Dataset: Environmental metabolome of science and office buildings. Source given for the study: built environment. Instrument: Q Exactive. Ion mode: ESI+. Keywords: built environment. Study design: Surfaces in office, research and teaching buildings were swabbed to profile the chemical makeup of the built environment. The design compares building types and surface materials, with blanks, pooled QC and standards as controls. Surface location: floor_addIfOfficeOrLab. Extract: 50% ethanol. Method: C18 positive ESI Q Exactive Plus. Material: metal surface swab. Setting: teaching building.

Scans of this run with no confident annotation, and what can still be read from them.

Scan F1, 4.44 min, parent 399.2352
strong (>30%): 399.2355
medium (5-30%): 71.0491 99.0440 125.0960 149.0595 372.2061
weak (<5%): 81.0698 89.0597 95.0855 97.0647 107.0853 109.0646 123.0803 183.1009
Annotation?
Likely formula C19H36O7 ([M+Na]+, ion C19H36NaO7+). A better scan would help confirm this. Estimated probability 0.73.
Assigned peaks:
- m/z 399.2355 precursor
- m/z 183.1009 C10H15O3+
- m/z 149.0595 C9H9O2+
- m/z 125.0960 C8H13O+
- m/z 123.0803 C8H11O+
- m/z 109.0646 C7H9O+
- m/z 107.0853 C8H11+
- m/z 99.0440 C5H7O2+
- m/z 97.0647 C6H9O+
- m/z 95.0855 C7H11+
- m/z 89.0597 C4H9O2+
- m/z 81.0698 C6H9+
- m/z 71.0491 C4H7O+

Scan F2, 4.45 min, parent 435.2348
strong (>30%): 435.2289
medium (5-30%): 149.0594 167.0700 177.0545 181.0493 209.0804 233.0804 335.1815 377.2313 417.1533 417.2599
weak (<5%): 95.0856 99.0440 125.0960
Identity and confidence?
Fragments with one fitting formula: 125.0960 C8H13O+, 99.0440 C5H7O2+, 95.0856 C7H11+. Ranked ion formulas (unconfirmed): C22H36NaO7+ (score 0.17, explains 74%).

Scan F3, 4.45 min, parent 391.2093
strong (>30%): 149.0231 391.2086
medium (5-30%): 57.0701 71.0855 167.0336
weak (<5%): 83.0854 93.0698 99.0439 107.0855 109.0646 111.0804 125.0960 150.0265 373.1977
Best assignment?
Ion formula probably C20H32NaO6+. Estimated probability 0.67.
Assigned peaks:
- m/z 391.2086 precursor
- m/z 373.1977 C20H30NaO5+ (loss of H2O)
- m/z 167.0336 C8H7O4+
- m/z 149.0231 C8H5O3+
- m/z 125.0960 C8H13O+
- m/z 71.0855 C5H11+
- m/z 57.0701 C4H9+

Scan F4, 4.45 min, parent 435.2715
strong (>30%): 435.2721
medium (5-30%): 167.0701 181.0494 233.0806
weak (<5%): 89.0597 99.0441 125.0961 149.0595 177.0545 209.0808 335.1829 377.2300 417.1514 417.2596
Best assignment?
Fragments with one fitting formula: 125.0961 C8H13O+, 99.0441 C5H7O2+, 89.0597 C4H9O2+. Ranked ion formulas (unconfirmed): C23H40NaO6+ (score 0.31, explains 83%).

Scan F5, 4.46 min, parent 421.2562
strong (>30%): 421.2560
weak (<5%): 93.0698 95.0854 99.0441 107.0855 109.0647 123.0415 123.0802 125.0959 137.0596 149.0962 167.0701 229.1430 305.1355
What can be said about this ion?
Ion formula probably C22H38NaO6+. Estimated probability 0.59.
Assigned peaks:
- m/z 421.2560 precursor
- m/z 305.1355 C15H22NaO5+ (loss of C7H16O)
- m/z 229.1430 C12H21O4+ (loss of C10H17NaO2)
- m/z 167.0701 C9H11O3+
- m/z 149.0962 C10H13O+
- m/z 137.0596 C8H9O2+
- m/z 125.0959 C8H13O+
- m/z 123.0802 C8H11O+
- m/z 123.0415 C5H8NaO2+
- m/z 109.0647 C7H9O+
- m/z 107.0855 C8H11+
- m/z 99.0441 C5H7O2+
- m/z 95.0854 C7H11+
- m/z 93.0698 C7H9+

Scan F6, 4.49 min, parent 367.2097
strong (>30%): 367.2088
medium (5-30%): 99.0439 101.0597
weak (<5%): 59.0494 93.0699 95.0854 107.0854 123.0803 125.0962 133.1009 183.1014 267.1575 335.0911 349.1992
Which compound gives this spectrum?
Ion formula probably C18H32NaO6+. A better scan would help confirm this. Estimated probability 0.58.
Assigned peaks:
- m/z 367.2088 precursor
- m/z 349.1992 C18H30NaO5+ (loss of H2O)
- m/z 183.1014 C10H15O3+ (loss of C8H17NaO3)
- m/z 133.1009 C10H13+
- m/z 125.0962 C8H13O+
- m/z 123.0803 C8H11O+
- m/z 107.0854 C8H11+
- m/z 101.0597 C5H9O2+
- m/z 99.0439 C5H7O2+
- m/z 95.0854 C7H11+
- m/z 93.0699 C7H9+
- m/z 59.0494 C3H7O+

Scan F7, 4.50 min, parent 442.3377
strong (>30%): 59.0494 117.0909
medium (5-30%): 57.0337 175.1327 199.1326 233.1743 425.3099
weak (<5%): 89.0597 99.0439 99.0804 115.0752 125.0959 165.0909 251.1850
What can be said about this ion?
Likely PPG (7), CC(O)COC(C)COC(C)COC(C)COC(C)COC(C)COC(C)CO (C21H44O8, [M+NH4]+). Class: Organooxygen compounds. Estimated probability 0.70.
Assigned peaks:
- m/z 425.3099 C21H45O8+ (loss of NH3)
- m/z 233.1743 C12H25O4+
- m/z 199.1326 C11H19O3+
- m/z 175.1327 C9H19O3+
- m/z 117.0909 C6H13O2+
- m/z 59.0494 C3H7O+
- m/z 57.0337 C3H5O+
Possible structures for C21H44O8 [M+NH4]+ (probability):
- PPG (7), CC(O)COC(C)COC(C)COC(C)COC(C)COC(C)COC(C)CO: 0.70
- CC(O)COCC(C)OCC(C)OCC(C)OCC(C)OCC(C)OCC(C)O: 0.05
- none of these: 0.25

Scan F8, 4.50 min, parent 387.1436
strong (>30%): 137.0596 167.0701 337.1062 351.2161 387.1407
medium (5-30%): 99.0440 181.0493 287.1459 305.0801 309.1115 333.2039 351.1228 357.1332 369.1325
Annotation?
Losses from the precursor: H2O to 369.1325, CH2O to 357.1332, 2 H2O to 351.1228. Fragments with one fitting formula: 137.0596 C8H9O2+, 99.0440 C5H7O2+.

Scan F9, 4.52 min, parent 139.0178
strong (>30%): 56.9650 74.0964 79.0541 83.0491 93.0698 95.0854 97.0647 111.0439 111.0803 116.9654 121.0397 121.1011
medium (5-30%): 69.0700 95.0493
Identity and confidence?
Not annotated.

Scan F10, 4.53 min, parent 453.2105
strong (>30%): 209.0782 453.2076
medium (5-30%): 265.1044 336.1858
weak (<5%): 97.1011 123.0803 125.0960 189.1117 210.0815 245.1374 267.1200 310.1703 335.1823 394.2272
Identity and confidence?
Ion formula probably C21H34NaO9+. Estimated probability 0.61.
Assigned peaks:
- m/z 453.2076 precursor
- m/z 335.1823 C17H28NaO5+ (loss of C4H6O4)
- m/z 267.1200 C12H20NaO5+ (loss of C9H14O4)
- m/z 265.1044 C12H18NaO5+ (loss of C9H16O4)
- m/z 245.1374 C12H21O5+
- m/z 209.0782 C9H14NaO4+
- m/z 189.1117 C9H17O4+
- m/z 125.0960 C8H13O+
- m/z 123.0803 C8H11O+
- m/z 97.1011 C7H13+

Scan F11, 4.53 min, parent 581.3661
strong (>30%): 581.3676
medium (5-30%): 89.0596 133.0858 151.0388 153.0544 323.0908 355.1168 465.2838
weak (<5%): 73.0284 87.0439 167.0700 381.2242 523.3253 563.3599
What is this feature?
Fragments with one fitting formula: 153.0544 C8H9O3+, 133.0858 C6H13O3+, 89.0596 C4H9O2+, 87.0439 C4H7O2+, 73.0284 C3H5O2+. Often a marker: 133.0858 (polyethylene glycol unit), 89.0596 (polyethylene glycol unit); isomers are possible.

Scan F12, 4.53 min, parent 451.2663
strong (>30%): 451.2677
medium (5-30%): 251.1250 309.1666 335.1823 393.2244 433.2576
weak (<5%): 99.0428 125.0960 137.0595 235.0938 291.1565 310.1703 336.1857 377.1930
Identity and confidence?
Ion formula probably C23H40NaO7+. A better scan would help confirm this. Estimated probability 0.73.
Assigned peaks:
- m/z 451.2677 precursor
- m/z 393.2244 C20H34NaO6+ (loss of C3H6O)
- m/z 377.1930 C19H30NaO6+ (loss of C4H10O)
- m/z 335.1823 C17H28NaO5+ (loss of C6H12O2)
- m/z 309.1666 C15H26NaO5+ (loss of C8H14O2)
- m/z 291.1565 C15H24NaO4+ (loss of C8H16O3)
- m/z 251.1250 C12H20NaO4+
- m/z 235.0938 C11H16NaO4+
- m/z 137.0595 C8H9O2+
- m/z 125.0960 C8H13O+

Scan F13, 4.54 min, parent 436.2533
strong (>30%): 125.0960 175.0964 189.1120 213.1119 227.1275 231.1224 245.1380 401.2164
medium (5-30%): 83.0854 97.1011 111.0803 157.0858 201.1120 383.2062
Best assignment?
Ion formula probably C20H38NO9+.
Assigned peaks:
- m/z 401.2164 C20H33O8+ (loss of H2O + NH3)
- m/z 383.2062 C20H31O7+ (loss of 2 H2O + NH3)
- m/z 245.1380 C12H21O5+ (loss of C8H17NO4)
- m/z 231.1224 C11H19O5+
- m/z 227.1275 C12H19O4+
- m/z 213.1119 C11H17O4+
- m/z 201.1120 C10H17O4+
- m/z 189.1120 C9H17O4+
- m/z 175.0964 C8H15O4+
- m/z 157.0858 C8H13O3+
- m/z 125.0960 C8H13O+
- m/z 111.0803 C7H11O+
- m/z 97.1011 C7H13+
- m/z 83.0854 C6H11+

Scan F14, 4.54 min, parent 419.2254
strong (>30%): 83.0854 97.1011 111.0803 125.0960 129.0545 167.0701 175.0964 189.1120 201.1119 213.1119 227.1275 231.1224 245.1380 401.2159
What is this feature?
Ion formula probably C20H35O9+.
Assigned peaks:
- m/z 401.2159 C20H33O8+ (loss of H2O)
- m/z 245.1380 C12H21O5+ (loss of C8H14O4)
- m/z 231.1224 C11H19O5+ (loss of C9H16O4)
- m/z 227.1275 C12H19O4+ (loss of C8H16O5)
- m/z 213.1119 C11H17O4+
- m/z 201.1119 C10H17O4+
- m/z 189.1120 C9H17O4+
- m/z 175.0964 C8H15O4+
- m/z 167.0701 C9H11O3+
- m/z 129.0545 C6H9O3+
- m/z 125.0960 C8H13O+
- m/z 111.0803 C7H11O+
- m/z 97.1011 C7H13+
- m/z 83.0854 C6H11+

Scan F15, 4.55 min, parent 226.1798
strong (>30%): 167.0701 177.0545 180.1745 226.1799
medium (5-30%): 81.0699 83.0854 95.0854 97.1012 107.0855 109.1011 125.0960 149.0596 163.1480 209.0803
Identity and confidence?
Ion formula probably C13H24NO2+. Estimated probability 0.81.
Assigned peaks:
- m/z 226.1799 precursor
- m/z 180.1745 C12H22N+ (loss of CH2O2)
- m/z 163.1480 C12H19+ (loss of CH5NO2)
- m/z 125.0960 C8H13O+ (loss of C5H11NO)
- m/z 109.1011 C8H13+ (loss of C5H11NO2)
- m/z 107.0855 C8H11+ (loss of C5H13NO2)
- m/z 97.1012 C7H13+ (loss of C6H11NO2)
- m/z 95.0854 C7H11+ (loss of C6H13NO2)
- m/z 83.0854 C6H11+ (loss of C7H13NO2)
- m/z 81.0699 C6H9+ (loss of C7H15NO2)
